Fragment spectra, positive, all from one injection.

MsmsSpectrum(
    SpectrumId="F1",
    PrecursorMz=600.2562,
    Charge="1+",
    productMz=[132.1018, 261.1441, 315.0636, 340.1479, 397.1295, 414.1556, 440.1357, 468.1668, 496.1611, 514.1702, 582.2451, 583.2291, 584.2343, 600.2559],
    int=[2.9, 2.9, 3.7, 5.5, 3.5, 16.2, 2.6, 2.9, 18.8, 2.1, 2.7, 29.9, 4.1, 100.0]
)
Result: Losses from the precursor: NH3 to 583.2291. By mass alone: 132.1018 C6H14NO2+. Candidate ion formulas, none certain: C30H38N3O10+, score 0.24. Retention 1.0 min.

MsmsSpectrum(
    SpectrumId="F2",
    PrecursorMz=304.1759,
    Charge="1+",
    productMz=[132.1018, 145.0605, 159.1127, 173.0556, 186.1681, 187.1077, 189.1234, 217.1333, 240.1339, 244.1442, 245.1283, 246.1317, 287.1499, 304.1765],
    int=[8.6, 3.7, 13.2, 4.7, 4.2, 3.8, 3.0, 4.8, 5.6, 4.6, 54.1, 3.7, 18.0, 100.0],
    annotation=["C6H14NO2+", "", "C7H15N2O2+", "", "", "", "", "C13H17N2O+", "", "C14H18N3O+", "C14H17N2O2+", "", "C15H19N4O2+", "C15H22N5O2+ precursor"]
)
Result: [M+H]+ of C15H21N5O2; a weak lead is N=C(N)NCCCC1NC(=O)C(Cc2ccccc2)NC1=O or something close to it. Retention 0.9 min.
Chance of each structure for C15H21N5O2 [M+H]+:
  N=C(N)NCCCC1NC(=O)C(Cc2ccccc2)NC1=O (0.60)
  none of these (0.40)

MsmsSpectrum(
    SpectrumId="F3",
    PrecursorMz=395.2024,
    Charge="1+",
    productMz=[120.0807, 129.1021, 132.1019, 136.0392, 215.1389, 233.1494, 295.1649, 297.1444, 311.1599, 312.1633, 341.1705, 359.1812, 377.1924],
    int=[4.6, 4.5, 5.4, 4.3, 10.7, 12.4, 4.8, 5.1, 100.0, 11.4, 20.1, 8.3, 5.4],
    annotation=["C8H10N+", "C6H13N2O+", "C6H14NO2+", "C7H6NO2+", "C10H19N2O3+", "C10H21N2O4+", "C15H23N2O4+", "C14H21N2O5+", "C15H23N2O5+", "", "C16H25N2O6+", "C16H27N2O7+", "C16H29N2O8+"]
)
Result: C16H31N2O9+; most likely C16H30N2O9 as [M+H]+. No structure assigned. Class: Carboxylic acids and derivatives. Retention 0.6 min.

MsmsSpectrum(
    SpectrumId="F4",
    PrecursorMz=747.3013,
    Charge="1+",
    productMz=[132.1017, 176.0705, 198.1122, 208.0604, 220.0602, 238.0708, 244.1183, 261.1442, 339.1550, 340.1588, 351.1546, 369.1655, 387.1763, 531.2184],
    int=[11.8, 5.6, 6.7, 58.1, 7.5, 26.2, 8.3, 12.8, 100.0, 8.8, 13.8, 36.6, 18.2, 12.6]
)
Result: By mass alone: 132.1017 C6H14NO2+. Retention 1.0 min.

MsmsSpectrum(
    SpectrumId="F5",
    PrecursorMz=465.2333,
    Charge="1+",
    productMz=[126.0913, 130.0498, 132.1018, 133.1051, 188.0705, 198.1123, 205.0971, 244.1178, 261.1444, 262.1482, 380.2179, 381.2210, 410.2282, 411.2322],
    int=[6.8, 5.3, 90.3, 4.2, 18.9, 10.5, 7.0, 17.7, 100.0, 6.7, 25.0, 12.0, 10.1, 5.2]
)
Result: By mass alone: 132.1018 C6H14NO2+, 130.0498 C5H8NO3+, 126.0913 C7H12NO+. Candidate ion formulas, none certain: C22H33N4O7+, score 0.08. Retention 1.0 min.

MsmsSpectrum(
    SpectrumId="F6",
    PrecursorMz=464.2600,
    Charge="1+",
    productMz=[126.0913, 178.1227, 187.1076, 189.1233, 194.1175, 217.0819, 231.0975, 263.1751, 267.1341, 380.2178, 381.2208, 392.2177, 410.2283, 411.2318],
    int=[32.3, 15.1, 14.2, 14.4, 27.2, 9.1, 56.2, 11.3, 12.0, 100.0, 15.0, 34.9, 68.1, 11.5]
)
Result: Losses from the precursor: 3 H2O to 410.2283. By mass alone: 126.0913 C7H12NO+. Retention 0.6 min.

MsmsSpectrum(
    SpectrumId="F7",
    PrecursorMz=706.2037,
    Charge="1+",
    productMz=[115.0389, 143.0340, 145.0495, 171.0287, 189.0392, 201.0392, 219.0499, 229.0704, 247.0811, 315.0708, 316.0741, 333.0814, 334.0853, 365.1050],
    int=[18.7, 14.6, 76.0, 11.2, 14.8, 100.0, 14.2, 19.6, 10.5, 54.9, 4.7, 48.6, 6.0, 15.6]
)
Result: By mass alone: 145.0495 C6H9O4+, 143.0340 C6H7O4+, 115.0389 C5H7O3+. Retention 0.6 min.

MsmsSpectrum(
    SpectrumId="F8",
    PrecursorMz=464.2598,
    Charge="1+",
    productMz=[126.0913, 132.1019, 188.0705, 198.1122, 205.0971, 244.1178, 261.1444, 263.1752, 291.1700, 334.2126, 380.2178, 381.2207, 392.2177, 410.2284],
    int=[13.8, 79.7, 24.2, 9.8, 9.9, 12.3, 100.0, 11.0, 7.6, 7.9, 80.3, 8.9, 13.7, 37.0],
    annotation=["C7H12NO+", "C6H14NO2+", "C11H10NO2+", "C10H16NO3+", "C11H13N2O2+", "C11H18NO5+", "C11H21N2O5+", "", "", "C18H28N3O3+", "C19H30N3O5+", "", "C20H30N3O5+", "C20H32N3O6+"]
)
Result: C20H38N3O9+; most likely C20H37N3O9 as [M+H]+. No structure assigned. A better scan would help confirm this. Retention 1.0 min.

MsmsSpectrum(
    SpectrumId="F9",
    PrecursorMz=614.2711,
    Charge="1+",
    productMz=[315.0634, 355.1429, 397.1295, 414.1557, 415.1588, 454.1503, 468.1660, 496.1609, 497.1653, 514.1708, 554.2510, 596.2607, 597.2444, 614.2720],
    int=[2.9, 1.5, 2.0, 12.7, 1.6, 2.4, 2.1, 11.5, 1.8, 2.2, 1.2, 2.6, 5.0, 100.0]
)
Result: Losses from the precursor: NH3 to 597.2444, H2O to 596.2607. Candidate ion formulas, none certain: C31H40N3O10+, score 0.56. Under C31H40N3O10+: fragments: 597.2444 C31H37N2O10+, 596.2607 C31H38N3O9+, 514.1708 C26H28NO10+, 496.1609 C26H26NO9+, 468.1660 C25H26NO8+, 454.1503 C24H24NO8+, 414.1557 C22H24NO7+, 397.1295 C22H21O7+. Retention 1.0 min.

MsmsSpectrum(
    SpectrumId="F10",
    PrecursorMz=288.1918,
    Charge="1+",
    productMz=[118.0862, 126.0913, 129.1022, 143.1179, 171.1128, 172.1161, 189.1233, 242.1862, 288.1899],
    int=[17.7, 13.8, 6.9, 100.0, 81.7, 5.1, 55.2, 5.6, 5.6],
    annotation=["C5H12NO2+", "C7H12NO+", "C6H13N2O+", "C7H15N2O+", "C8H15N2O2+", "", "C8H17N2O3+", "C12H24N3O2+", "C13H26N3O4+ precursor"]
)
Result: Tentative composition C13H26N3O4+. This spectrum alone may not be enough to confirm it. Retention 1.1 min.
Chance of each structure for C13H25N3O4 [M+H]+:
  CC(=O)NC(CCCCN)C(=O)NC(C(=O)O)C(C)C (in silico) (0.14)
  none of these (0.86)

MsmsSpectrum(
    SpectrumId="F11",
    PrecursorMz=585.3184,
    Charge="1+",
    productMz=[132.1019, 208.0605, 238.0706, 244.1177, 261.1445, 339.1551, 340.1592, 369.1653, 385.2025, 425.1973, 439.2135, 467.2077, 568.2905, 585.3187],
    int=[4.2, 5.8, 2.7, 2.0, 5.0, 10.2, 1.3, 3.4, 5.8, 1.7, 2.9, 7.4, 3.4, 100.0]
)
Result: Losses from the precursor: NH3 to 568.2905. By mass alone: 132.1019 C6H14NO2+. Retention 1.0 min.

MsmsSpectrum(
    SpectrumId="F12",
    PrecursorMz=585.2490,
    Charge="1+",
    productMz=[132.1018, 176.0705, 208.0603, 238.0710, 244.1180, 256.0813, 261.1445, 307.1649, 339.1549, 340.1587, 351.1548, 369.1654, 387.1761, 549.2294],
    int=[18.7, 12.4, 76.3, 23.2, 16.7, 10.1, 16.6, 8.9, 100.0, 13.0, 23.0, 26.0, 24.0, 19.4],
    annotation=["C6H14NO2+", "C10H10NO2+", "C10H10NO4+", "C11H12NO5+", "C11H18NO5+", "C11H14NO6+", "C11H21N2O5+", "C16H23N2O4+", "", "", "", "", "C17H27N2O8+", "C23H37N2O13+"]
)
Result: C23H41N2O15+; most likely C23H40N2O15 as [M+H]+. No structure assigned. Retention 1.1 min.

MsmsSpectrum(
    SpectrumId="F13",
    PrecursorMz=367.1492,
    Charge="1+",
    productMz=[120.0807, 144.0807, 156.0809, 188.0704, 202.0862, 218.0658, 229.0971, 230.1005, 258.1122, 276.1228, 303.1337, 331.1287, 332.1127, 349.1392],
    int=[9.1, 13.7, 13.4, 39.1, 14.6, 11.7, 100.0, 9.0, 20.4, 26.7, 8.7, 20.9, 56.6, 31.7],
    annotation=["C8H10N+", "C10H10N+", "C11H10N+", "C11H10NO2+", "C12H12NO2+", "C8H12NO6+", "C13H13N2O2+", "", "C15H16NO3+", "C15H18NO4+", "C16H19N2O4+", "C17H19N2O5+", "C17H18NO6+", "C17H21N2O6+"]
)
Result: [M+H]+ of C17H22N2O7; probably 1-beta-D-Glucopyranosyl-L-tryptophan, NC(Cc1cn(C2OC(CO)C(O)C(O)C2O)c2ccccc12)C(=O)O or a near isomer. Retention 1.0 min.
Chance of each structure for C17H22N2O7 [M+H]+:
  Tryptophan 2-C-mannoside, NC(Cc1c(C2OC(CO)C(O)C(O)C2O)[nH]c2ccccc12)C(=O)O (0.30)
  1-beta-D-Glucopyranosyl-L-tryptophan, NC(Cc1cn(C2OC(CO)C(O)C(O)C2O)c2ccccc12)C(=O)O (0.22)
  O=C(O)C1Cc2c([nH]c3ccccc23)C(C(O)C(O)C(O)C(O)CO)N1 (0.03)
  none of these (0.45)

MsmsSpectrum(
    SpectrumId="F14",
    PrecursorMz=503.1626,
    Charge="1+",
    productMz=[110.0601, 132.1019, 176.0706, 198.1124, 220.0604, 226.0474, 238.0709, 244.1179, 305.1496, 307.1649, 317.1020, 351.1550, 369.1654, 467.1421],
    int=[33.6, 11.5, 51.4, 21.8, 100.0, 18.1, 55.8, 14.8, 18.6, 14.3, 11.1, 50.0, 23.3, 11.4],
    annotation=["C6H8NO+", "C6H14NO2+", "C10H10NO2+", "C10H16NO3+", "C11H10NO4+", "C6H13NO6P+", "C11H12NO5+", "C11H18NO5+", "C16H21N2O4+", "C16H23N2O4+", "C13H20NO6P+•", "C15H28O7P+", "C15H30O8P+", "C17H28N2O11P+"]
)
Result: C17H32N2O13P+; most likely C17H31N2O13P as [M+H]+. No structure assigned. Retention 1.0 min.
Chance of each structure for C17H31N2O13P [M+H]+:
  CC(C)CC(NC(=O)CCC(NCC(=O)C(O)C(O)C(O)COP(=O)(O)O)C(=O)O)C(=O)O (in silico) (0.08)
  CCC(C)C(NC(=O)CCC(NCC(=O)C(O)C(O)C(O)COP(=O)(O)O)C(=O)O)C(=O)O (in silico) (0.04)
  none of these (0.88)

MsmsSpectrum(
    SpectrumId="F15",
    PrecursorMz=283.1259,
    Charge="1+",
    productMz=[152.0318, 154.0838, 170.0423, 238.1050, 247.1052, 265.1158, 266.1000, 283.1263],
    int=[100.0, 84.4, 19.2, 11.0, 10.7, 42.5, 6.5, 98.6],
    annotation=["C5H7NNaO3+", "C6H13NNaO2+", "C5H9NNaO4+", "C10H17NNaO4+", "", "C11H18N2NaO4+", "C11H17NNaO5+", "C11H20N2NaO5+ precursor"]
)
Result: [M+Na]+ of C11H20N2O5; a weak lead is gamma-Glutamylleucine, CC(C)CC(NC(=O)CCC(N)C(=O)O)C(=O)O or something close to it. Retention 1.1 min.
Chance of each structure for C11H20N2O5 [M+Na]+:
  gamma-Glutamylleucine, CC(C)CC(NC(=O)CCC(N)C(=O)O)C(=O)O (0.15)
  gamma-Glu-Ile, CCC(C)C(NC(=O)CCC(N)C(=O)O)C(=O)O (0.05)
  none of these (0.80)

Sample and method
Mass spectrometer: Q Exactive
Study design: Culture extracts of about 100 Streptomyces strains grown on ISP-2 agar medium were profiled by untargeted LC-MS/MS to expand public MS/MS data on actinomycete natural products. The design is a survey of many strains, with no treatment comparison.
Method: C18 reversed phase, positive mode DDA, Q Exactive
Run type: pooled QC
Project: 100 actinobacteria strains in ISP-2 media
